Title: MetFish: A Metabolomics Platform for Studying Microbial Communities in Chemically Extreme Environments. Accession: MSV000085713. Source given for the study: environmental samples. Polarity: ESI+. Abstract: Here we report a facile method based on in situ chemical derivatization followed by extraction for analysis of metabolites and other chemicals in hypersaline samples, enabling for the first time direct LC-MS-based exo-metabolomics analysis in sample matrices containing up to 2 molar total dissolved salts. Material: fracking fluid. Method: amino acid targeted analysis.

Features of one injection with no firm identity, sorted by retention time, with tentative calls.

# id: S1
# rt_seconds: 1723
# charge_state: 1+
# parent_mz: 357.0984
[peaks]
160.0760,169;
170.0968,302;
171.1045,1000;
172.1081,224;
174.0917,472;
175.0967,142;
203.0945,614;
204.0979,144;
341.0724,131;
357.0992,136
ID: Tentative formulas, best first: C20H13N4O3+ 0.17. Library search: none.

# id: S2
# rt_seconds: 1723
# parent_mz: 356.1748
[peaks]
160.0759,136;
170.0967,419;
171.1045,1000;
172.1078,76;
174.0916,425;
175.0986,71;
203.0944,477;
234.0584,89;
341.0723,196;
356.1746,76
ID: Likely calcium adduct ion: CaC17H29N2O2Na+. (p = 0.51)

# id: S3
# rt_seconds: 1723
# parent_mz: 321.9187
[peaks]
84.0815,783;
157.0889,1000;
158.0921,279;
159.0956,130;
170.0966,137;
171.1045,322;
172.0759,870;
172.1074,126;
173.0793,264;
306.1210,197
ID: By mass alone: 84.0815 C5H10N+. Often a marker: 84.0815 (lysine or pipecolate immonium); isomers are possible. No formula scored well. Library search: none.

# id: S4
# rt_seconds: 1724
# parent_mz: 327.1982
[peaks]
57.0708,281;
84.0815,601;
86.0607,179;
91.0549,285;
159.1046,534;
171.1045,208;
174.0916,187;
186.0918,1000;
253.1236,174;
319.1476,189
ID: By mass alone: 91.0549 C7H7+, 86.0607 C4H8NO+, 84.0815 C5H10N+, 57.0708 C4H9+. Often a marker: 91.0549 (benzyl or tropylium), 84.0815 (lysine or pipecolate immonium); isomers are possible. No formula scored well. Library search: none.

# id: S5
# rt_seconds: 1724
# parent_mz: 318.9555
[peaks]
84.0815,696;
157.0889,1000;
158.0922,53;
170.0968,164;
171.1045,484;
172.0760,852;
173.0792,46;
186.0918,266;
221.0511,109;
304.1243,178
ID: By mass alone: 84.0815 C5H10N+. Often a marker: 84.0815 (lysine or pipecolate immonium); isomers are possible. No formula scored well. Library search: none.

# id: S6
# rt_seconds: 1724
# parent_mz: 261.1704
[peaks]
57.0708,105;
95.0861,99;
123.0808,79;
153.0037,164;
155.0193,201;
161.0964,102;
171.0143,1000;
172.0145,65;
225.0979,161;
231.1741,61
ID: By mass alone: 95.0861 C7H11+, 57.0708 C4H9+. No formula scored well. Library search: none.

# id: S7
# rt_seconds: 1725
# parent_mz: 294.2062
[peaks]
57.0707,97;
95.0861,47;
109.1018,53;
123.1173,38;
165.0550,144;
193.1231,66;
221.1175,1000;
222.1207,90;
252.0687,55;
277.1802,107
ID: Mass differences fit NH3 to 277.1802. C17H28NO3+; most likely C17H24O3 as [M+NH4]+. No structure assigned. (p = 0.86)

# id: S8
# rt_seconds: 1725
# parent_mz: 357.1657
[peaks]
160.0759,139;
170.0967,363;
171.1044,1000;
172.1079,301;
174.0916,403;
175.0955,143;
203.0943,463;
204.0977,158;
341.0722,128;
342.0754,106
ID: Tentative formulas, best first: C16H25N2O7+ 0.26. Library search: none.
